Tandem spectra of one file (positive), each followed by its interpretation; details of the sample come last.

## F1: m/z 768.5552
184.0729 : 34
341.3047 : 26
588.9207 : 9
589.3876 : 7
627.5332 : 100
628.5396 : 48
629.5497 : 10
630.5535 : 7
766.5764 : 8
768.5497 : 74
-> Ion formula probably C43H79NO8P+. Likely class: Glycerophospholipids. Eluted at 432 s.
Peak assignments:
768.5497: precursor
629.5497: C41H73O4+
627.5332: C41H71O4+
589.3876: C31H58O8P+
341.3047: C21H41O3+
184.0729: C5H15NO4P+

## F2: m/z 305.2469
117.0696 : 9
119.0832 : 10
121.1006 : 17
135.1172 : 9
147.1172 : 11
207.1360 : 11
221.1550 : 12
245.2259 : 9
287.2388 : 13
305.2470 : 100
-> Composition C20H33O2+; not identified further. Eluted at 420 s.

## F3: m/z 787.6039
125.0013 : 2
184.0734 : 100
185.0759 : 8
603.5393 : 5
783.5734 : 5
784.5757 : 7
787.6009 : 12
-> Composition C44H85NO8P+; not identified further. Likely class: Glycerophospholipids. What was isolated is the M+1 isotope of that ion. Eluted at 425 s.

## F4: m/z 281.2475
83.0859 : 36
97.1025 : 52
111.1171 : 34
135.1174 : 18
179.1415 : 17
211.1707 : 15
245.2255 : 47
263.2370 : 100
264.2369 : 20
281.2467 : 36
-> Composition C18H33O2+; not identified further. This scan alone may not settle the call. Eluted at 428 s.
Peak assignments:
281.2467: precursor
263.2370: C18H31O+ (loss of H2O)
245.2255: C18H29+ (loss of 2 H2O)
135.1174: C10H15+
111.1171: C8H15+
83.0859: C6H11+

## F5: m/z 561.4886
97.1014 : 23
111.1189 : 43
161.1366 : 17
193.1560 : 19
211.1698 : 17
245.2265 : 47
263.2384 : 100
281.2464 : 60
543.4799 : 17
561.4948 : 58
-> Possibly a dimer of the ion at 281.2464. Small ions: 97.1014 C7H13+. Eluted at 425 s.

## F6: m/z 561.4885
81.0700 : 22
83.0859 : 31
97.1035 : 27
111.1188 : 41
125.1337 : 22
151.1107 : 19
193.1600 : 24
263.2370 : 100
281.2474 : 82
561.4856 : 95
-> Ion formula probably C36H65O4+. This scan alone may not settle the call. Eluted at 428 s.

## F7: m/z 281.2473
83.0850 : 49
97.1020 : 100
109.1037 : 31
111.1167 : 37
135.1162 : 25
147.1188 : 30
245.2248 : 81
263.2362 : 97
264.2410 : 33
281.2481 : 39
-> Composition C18H33O2+; not identified further. This scan alone may not settle the call. Eluted at 424 s.

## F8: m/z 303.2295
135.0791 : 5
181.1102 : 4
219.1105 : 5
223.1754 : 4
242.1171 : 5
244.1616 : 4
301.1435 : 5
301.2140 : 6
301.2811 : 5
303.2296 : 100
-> Ion formula probably C18H32NaO2+. This scan alone may not settle the call. Eluted at 426 s.

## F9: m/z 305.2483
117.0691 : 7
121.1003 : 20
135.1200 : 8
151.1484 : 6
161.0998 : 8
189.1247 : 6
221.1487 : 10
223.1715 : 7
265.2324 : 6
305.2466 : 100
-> Composition C20H33O2+; not identified further. This scan alone may not settle the call. Eluted at 419 s.

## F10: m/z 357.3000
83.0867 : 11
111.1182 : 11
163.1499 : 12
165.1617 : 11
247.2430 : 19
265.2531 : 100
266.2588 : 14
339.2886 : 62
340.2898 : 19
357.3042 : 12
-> Likely formula C21H40O4 ([M+H]+, ion C21H41O4+). This scan alone may not settle the call. Eluted at 418 s.
Peak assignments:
339.2886: C21H39O3+ (loss of H2O)
265.2531: C18H33O+ (loss of C3H8O3)

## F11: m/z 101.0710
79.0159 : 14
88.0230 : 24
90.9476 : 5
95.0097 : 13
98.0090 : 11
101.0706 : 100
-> Ion formula probably C4H9N2O+. This scan alone may not settle the call. Eluted at 434 s.

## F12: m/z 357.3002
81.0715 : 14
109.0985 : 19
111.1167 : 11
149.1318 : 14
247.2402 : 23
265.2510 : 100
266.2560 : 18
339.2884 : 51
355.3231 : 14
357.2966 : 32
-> Composition C21H41O4+; not identified further. This scan alone may not settle the call. Eluted at 415 s.

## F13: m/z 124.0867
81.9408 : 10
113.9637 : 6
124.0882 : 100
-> Ion formula probably C6H10N3+. This scan alone may not settle the call. Eluted at 432 s.

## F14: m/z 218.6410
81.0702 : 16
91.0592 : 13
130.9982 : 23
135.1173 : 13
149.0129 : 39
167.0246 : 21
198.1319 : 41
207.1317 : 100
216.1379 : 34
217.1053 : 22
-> Not annotated. Eluted at 429 s.

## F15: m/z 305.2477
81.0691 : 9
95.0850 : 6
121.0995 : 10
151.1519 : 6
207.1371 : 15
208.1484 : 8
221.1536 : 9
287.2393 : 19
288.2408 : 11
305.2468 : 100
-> Composition C20H33O2+; not identified further. Eluted at 422 s.

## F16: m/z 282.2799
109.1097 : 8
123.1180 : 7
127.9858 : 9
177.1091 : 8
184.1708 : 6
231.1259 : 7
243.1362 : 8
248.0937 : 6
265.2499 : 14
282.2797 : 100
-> Composition C18H36NO+; not identified further. This scan alone may not settle the call. Eluted at 411 s.

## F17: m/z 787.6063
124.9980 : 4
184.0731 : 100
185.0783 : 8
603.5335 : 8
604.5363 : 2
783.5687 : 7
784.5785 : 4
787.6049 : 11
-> Ion formula probably C44H85NO8P+. Likely class: Glycerophospholipids. What was isolated is the M+1 isotope of that ion. Eluted at 404 s.

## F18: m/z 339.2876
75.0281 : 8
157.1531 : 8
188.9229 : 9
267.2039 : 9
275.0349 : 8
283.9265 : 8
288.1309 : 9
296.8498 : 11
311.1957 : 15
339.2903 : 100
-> Ion formula probably C21H39O3+. This scan alone may not settle the call. Eluted at 419 s.

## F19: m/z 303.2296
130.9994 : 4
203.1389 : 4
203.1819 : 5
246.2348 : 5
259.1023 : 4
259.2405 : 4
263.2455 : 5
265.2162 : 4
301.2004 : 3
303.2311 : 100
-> Ion formula probably C18H32NaO2+. This scan alone may not settle the call. Eluted at 425 s.

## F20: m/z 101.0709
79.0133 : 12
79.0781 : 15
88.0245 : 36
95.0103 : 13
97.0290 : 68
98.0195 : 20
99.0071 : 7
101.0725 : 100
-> Unassigned. Eluted at 421 s.

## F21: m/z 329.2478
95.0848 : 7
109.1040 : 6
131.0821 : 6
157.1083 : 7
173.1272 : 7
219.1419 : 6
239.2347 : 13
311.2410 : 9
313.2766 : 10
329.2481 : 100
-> Ion formula probably C22H33O2+. Eluted at 411 s.

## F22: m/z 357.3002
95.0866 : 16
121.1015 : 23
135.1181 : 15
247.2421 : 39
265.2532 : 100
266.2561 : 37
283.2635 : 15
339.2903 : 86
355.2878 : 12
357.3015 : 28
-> Likely formula C21H40O4 ([M+H]+, ion C21H41O4+). This scan alone may not settle the call. Eluted at 416 s.
Peak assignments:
357.3015: precursor
339.2903: C21H39O3+ (loss of H2O)
283.2635: C18H35O2+ (loss of C3H6O2)
265.2532: C18H33O+ (loss of C3H8O3)
247.2421: C18H31+
121.1015: C9H13+

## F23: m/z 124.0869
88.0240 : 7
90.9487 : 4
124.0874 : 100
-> Ion formula probably C6H10N3+. This scan alone may not settle the call. Eluted at 435 s.

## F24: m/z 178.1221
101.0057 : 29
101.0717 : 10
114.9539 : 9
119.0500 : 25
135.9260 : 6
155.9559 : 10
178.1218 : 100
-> Ion formula probably C11H16NO+. This scan alone may not settle the call. Eluted at 423 s.

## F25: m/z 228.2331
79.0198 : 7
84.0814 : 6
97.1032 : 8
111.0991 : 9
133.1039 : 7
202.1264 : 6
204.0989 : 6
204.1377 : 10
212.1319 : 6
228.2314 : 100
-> Ion formula probably C14H30NO+. This scan alone may not settle the call. Eluted at 412 s.

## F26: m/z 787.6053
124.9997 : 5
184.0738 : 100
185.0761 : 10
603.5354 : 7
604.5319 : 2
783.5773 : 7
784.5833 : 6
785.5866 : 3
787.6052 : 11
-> Composition C44H85NO8P+; not identified further. Likely class: Glycerophospholipids. What was isolated is the M+1 isotope of that ion. Eluted at 432 s.

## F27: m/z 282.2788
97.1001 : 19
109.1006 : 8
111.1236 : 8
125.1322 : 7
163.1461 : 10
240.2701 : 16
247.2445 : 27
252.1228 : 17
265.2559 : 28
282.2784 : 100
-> Ion formula probably C18H36NO+. Eluted at 412 s.

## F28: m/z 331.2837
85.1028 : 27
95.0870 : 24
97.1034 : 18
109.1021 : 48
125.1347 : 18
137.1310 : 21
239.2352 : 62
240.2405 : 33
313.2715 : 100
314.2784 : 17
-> Composition C19H39O4+; not identified further. Eluted at 408 s.

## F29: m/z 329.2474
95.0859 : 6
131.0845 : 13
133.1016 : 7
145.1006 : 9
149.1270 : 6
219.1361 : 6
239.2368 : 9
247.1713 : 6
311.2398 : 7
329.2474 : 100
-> Composition C22H33O2+; not identified further. Eluted at 412 s.

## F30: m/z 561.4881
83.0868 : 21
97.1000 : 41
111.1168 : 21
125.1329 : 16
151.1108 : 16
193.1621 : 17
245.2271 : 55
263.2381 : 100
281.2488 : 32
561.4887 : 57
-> Ion formula probably C36H65O4+. This scan alone may not settle the call. Eluted at 426 s.

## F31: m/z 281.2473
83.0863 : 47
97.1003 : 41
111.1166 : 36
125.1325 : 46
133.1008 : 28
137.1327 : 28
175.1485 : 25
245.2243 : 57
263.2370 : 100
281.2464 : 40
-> A weak lead: FA 18:2, C18H32O2, [M+H]+. This scan alone may not settle the call. Eluted at 427 s.
Peak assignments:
281.2464: precursor
263.2370: C18H31O+ (loss of H2O)
137.1327: C10H17+
133.1008: C10H13+
125.1325: C9H17+
111.1166: C8H15+
97.1003: C7H13+
83.0863: C6H11+

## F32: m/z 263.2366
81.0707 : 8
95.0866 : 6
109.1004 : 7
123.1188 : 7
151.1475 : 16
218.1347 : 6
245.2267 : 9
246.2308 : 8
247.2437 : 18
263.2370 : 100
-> Composition C18H31O+; not identified further. Eluted at 429 s.

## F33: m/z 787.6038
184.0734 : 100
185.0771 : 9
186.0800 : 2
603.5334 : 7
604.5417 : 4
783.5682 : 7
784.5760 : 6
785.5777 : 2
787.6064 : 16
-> Composition C44H85NO8P+; not identified further. Likely class: Glycerophospholipids. What was isolated is the M+1 isotope of that ion. Eluted at 435 s.

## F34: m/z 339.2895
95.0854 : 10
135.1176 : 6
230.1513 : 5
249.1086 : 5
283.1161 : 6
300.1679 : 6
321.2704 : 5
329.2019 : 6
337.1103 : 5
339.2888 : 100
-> Ion formula probably C21H39O3+. Eluted at 417 s.

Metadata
Species: Mus musculus
Instrument: maXis
Title: CalTech murine model autism study
Repository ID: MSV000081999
